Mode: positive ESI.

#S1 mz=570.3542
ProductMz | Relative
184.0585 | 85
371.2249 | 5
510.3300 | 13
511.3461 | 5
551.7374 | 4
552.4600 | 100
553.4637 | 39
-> Ion formula C30H53NO7P+; adduct and structure open. This scan alone may not settle the call. Much of the strong signal is not assigned to this ion. Retention 7.1 min.

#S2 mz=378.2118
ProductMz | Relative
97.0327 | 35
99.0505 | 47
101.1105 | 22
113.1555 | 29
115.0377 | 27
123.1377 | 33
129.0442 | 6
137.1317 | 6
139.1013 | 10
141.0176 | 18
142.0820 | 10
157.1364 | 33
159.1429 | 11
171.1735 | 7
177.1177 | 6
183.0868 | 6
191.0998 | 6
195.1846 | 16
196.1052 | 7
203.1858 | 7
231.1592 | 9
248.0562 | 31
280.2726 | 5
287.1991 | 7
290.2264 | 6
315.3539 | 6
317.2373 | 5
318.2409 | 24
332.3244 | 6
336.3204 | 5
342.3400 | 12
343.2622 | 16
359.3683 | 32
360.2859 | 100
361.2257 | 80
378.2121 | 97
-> Best ion formula, uncertain: C17H32NO8+. This scan alone may not settle the call. Much of the strong signal is not assigned to this ion. Retention 7.2 min.

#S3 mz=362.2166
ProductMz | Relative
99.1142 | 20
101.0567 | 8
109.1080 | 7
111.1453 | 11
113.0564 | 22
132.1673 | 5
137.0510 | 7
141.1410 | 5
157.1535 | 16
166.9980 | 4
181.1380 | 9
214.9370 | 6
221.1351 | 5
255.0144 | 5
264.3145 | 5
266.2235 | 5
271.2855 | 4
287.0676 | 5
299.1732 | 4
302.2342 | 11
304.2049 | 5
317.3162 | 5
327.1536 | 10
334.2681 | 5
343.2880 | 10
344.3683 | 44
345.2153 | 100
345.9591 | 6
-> Ion formula C17H32NO7+; adduct and structure open. This scan alone may not settle the call. Retention 7.2 min.

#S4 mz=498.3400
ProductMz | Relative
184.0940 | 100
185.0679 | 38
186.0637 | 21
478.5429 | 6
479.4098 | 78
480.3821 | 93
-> Best ion formula, uncertain: C27H48NO7+. This scan alone may not settle the call. Much of the strong signal is not assigned to this ion. Retention 7.3 min.

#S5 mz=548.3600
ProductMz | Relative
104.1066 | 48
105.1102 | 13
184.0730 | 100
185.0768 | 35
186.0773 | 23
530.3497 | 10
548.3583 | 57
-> Tentatively the lipid LPC 20:3 (C28H52NO7P, [M+H]+). What was isolated is the M+2 isotope of that ion. Retention 7.3 min.

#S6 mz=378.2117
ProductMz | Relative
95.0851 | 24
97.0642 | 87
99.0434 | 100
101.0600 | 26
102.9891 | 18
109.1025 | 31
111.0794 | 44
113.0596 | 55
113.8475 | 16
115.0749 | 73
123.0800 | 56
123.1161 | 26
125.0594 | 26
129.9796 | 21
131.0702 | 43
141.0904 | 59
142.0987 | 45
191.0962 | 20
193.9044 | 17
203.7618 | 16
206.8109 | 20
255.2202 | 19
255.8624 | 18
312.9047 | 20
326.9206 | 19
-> Best ion formula, uncertain: C17H32NO8+. The call may need more than this one scan. Retention 7.3 min.
Annotated peaks: 95.0851: C7H11+; 97.0642: C6H9O+; 99.0434: C5H7O2+; 101.0600: C5H9O2+; 111.0794: C7H11O+; 113.0596: C6H9O2+; 115.0749: C6H11O2+; 123.0800: C8H11O+; 123.1161: C9H15+; 125.0594: C7H9O2+; 131.0702: C6H11O3+; 141.0904: C8H13O2+

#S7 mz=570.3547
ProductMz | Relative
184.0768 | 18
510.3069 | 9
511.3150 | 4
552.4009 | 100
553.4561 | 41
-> Best ion formula, uncertain: C30H53NO7P+. This scan alone may not settle the call. Much of the strong signal is not assigned to this ion. Retention 7.4 min.

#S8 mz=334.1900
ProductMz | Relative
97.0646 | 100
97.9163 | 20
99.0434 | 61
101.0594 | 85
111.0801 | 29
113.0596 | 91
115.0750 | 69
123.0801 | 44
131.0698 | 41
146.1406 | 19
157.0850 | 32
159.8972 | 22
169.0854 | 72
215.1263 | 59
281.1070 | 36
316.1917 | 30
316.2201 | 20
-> By mass alone: 131.0698 C6H11O3+, 123.0801 C8H11O+, 115.0750 C6H11O2+, 113.0596 C6H9O2+, 111.0801 C7H11O+, 101.0594 C5H9O2+, 97.0646 C6H9O+. No formula scored well. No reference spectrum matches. Retention 7.4 min.

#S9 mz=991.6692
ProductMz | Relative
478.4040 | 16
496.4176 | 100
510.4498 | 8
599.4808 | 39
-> Ion formula C48H101N2O14P2+; adduct and structure open. This scan alone may not settle the call. Retention 7.6 min.
Annotated peaks: 478.4040: C33H52NO+; 510.4498: C31H60NO4+; 599.4808: C35H68O5P+

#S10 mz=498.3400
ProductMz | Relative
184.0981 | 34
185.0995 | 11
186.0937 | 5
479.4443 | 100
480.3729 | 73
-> Best ion formula, uncertain: C27H48NO7+. This scan alone may not settle the call. Much of the strong signal is not assigned to this ion. Retention 7.7 min.

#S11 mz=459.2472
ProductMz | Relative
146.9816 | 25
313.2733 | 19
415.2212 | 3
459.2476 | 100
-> [M+Na]+ of C21H41O7P; a weak lead is C=COP(=O)(O)OCC(O)COC(=O)CCCCCCCCCCCCCCC or something close to it. Class: Glycerophospholipids. Retention 7.7 min.
Chance of each structure for C21H41O7P [M+Na]+: 25% C=COP(=O)(O)OCC(O)COC(=O)CCCCCCCCCCCCCCC; 10% CCCCCCCCCCCCCCCC(=O)OCC(O)COP1(=O)OCCO1 (in silico); 65% none of these
Annotated peaks: 146.9816: C2H5NaO4P+; 313.2733: C19H37O3+; 415.2212: C19H37NaO6P+; 459.2476: C21H41NaO7P+ precursor

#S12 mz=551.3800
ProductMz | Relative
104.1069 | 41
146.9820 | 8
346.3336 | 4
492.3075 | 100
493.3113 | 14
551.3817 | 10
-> Mass differences fit C3H9N to 492.3075. By mass alone: 104.1069 C5H14NO+. No formula scored well. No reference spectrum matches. Retention 7.7 min.

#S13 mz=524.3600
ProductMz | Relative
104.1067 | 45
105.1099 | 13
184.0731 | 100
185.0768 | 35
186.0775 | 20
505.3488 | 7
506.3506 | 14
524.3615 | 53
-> Best ion formula, uncertain: C26H53NO7P+. What was isolated is the M+2 isotope of that ion. Retention 7.8 min.

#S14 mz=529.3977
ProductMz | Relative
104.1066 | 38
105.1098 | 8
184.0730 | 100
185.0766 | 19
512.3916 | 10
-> By mass alone: 104.1066 C5H14NO+. Ranked ion formulas (unconfirmed): C25H58N2O7P+ 0.26. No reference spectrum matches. Retention 7.8 min.

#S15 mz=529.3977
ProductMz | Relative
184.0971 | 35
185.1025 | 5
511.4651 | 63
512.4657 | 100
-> Best ion formula, uncertain: C32H53N2O4+. This scan alone may not settle the call. Much of the strong signal is not assigned to this ion. Retention 7.8 min.

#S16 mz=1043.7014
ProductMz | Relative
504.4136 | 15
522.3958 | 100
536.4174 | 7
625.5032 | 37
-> Ion formula C52H105N2O14P2+; adduct and structure open. This scan alone may not settle the call. Much of the strong signal is not assigned to this ion. Retention 7.8 min.

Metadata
Species: Homo sapiens
Mass spectrometer: LTQ Velos ETD
Clinical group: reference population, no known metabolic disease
Method: LC-MS/MS lipidomics positive mode
Material: blood plasma
Project: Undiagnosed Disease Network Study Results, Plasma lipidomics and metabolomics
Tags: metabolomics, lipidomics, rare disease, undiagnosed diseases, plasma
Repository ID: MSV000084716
